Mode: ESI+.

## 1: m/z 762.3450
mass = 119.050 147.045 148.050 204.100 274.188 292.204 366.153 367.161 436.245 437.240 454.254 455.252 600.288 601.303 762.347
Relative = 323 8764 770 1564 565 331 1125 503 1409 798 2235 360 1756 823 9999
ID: Ion C37H52N3O14+, likely [M+H]+ of C37H51N3O14; structure open. Retention 3.1 min.
Chance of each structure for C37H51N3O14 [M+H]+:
O=C(C=Cc1ccc(OC2OC(CO)C(O)C(O)C2O)cc1)NCCCCNCCCNC(=O)C=Cc1ccc(OC2OC(CO)C(O)C(O)C2O)cc1 (in silico), p=0.13
something else, p=0.87

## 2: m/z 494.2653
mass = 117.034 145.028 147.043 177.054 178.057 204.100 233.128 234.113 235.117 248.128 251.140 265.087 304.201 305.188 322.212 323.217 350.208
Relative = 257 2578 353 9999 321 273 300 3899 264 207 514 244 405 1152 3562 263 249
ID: Ion formula probably C28H36N3O5+. This ion alone may not settle the call. Retention 3.9 min.

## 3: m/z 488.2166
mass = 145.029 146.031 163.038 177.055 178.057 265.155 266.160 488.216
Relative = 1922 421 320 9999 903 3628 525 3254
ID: Ion C26H31N3NaO5+, likely [M+Na]+ of C26H31N3O5; structure open. Retention 4.3 min.

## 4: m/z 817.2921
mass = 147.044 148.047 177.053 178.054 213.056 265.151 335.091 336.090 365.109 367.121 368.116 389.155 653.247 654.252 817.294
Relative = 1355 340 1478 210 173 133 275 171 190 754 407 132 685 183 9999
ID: Ion formula probably C44H46N2NaO12+. This ion alone may not settle the call. Retention 5.3 min.

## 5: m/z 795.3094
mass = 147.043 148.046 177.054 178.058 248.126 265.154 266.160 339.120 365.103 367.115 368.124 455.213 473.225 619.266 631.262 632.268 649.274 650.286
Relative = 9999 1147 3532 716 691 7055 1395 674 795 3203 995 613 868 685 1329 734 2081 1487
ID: Ion formula probably C44H47N2O12+. Retention 5.3 min.

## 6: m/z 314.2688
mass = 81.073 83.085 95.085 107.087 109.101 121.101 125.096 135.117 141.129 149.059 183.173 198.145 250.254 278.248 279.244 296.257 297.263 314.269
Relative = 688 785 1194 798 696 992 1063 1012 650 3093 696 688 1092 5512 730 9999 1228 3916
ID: Ion formula C18H36NO3+; adduct and structure open. A better scan would help confirm this. Retention 5.4 min.

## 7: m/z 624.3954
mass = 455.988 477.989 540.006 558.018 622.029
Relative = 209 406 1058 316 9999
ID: Ion formula probably C30H58NO12+. This ion alone may not settle the call. Some main peaks are unassigned, so the spectrum may be mixed. Retention 6.3 min.

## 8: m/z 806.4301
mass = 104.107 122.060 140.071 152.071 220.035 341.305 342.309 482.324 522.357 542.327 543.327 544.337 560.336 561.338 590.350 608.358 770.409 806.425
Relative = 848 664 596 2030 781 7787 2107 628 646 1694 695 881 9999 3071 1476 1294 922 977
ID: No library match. No formula scored well. By mass alone: 152.071 C8H10NO2+, 140.071 C7H10NO2+, 122.060 C7H8NO+, 104.107 C5H14NO+. Retention 7.2 min.

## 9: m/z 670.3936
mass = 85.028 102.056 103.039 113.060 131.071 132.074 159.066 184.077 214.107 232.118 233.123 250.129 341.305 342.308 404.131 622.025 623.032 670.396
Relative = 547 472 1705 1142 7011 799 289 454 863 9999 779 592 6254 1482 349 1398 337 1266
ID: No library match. No formula scored well. By mass alone: 131.071 C6H11O3+, 113.060 C6H9O2+, 103.039 C4H7O3+, 85.028 C4H5O2+. Retention 7.9 min.

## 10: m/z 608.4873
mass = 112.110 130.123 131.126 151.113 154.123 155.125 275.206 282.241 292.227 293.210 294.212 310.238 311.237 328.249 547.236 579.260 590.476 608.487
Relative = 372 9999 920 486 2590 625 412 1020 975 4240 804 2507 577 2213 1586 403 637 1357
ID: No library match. No formula scored well. By mass alone: 154.123 C9H16NO+, 130.123 C7H16NO+. Retention 8.3 min.

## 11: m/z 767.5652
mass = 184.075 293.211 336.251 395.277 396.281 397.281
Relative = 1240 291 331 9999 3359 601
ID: Ion formula probably C42H80NaO10+. Retention 9.0 min.

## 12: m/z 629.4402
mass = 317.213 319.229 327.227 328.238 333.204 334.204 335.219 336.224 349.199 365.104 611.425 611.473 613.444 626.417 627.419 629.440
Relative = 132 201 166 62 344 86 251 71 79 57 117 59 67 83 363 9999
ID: Ion formula probably C36H62NaO7+. Retention 9.0 min.

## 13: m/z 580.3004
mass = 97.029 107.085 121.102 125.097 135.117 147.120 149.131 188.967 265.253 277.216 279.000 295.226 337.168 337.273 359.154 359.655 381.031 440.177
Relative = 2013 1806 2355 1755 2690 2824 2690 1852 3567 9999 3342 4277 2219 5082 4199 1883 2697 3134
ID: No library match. No formula scored well. By mass alone: 135.117 C10H15+, 125.097 C8H13O+. Retention 9.9 min.

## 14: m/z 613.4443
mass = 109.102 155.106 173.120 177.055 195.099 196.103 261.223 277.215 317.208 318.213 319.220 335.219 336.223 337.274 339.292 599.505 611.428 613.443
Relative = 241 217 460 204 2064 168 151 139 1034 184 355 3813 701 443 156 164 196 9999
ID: Ion formula probably C36H62NaO6+. Retention 9.9 min.

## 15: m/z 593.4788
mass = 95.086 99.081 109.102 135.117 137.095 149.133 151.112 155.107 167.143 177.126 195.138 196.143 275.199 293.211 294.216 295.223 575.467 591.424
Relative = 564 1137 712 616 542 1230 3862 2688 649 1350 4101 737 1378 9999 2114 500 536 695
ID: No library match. No formula scored well. By mass alone: 167.143 C11H19O+, 155.107 C9H15O2+, 151.112 C10H15O+, 135.117 C10H15+, 99.081 C6H11O+. Retention 10.1 min.

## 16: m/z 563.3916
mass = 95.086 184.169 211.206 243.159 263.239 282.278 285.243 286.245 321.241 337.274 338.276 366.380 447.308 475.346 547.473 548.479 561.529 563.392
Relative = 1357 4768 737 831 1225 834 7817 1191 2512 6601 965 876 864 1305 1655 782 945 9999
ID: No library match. No formula scored well. By mass alone: 95.086 C7H11+. Retention 10.1 min.

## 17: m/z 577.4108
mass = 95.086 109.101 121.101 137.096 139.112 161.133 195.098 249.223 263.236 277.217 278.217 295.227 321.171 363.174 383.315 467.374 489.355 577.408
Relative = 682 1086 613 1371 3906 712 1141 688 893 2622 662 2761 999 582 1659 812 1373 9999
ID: Ion formula probably C34H57O7+. Retention 10.5 min.

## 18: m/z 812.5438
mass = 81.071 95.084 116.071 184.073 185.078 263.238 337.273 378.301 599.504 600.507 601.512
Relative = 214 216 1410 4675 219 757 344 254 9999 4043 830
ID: Ion formula probably C44H79NO10P+. Retention 10.7 min.

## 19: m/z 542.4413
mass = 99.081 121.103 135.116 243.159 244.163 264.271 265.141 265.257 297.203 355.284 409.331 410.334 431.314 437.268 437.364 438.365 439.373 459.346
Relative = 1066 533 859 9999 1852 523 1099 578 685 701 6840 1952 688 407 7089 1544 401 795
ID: Ion formula probably C31H60NO6+. Retention 10.9 min.

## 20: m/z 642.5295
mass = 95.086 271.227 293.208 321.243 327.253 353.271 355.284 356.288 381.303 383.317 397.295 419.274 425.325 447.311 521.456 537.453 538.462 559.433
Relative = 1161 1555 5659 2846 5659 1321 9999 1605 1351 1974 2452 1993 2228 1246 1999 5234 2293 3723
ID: Ion formula probably C37H72NO7+. Retention 11.2 min.

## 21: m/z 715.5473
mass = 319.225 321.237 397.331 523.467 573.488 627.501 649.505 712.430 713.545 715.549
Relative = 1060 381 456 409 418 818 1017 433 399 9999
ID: Ion formula probably C42H76NaO7+. Retention 12.1 min.

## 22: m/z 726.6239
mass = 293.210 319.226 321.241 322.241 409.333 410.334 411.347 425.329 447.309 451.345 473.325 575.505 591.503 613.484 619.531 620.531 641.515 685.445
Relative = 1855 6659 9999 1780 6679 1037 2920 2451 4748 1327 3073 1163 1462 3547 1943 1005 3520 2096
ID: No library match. No formula scored well. Retention 12.3 min.

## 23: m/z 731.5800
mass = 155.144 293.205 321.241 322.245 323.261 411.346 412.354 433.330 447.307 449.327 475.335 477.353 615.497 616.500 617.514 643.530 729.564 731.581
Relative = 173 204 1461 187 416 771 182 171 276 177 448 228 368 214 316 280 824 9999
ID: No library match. No formula scored well. By mass alone: 155.144 C10H19O+. Retention 13.1 min.

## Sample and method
Source given for the study: food metagenome
Acquired on: maXis
Sample metadata: method: C18 reverse phase, positive ESI, maXis Impact HD; extract: ethanol-water; material: food
Data set: GFOP - Food - Plate1-26;28
Keywords: Food, Global FoodOmics, GFOP, Beverage
Repository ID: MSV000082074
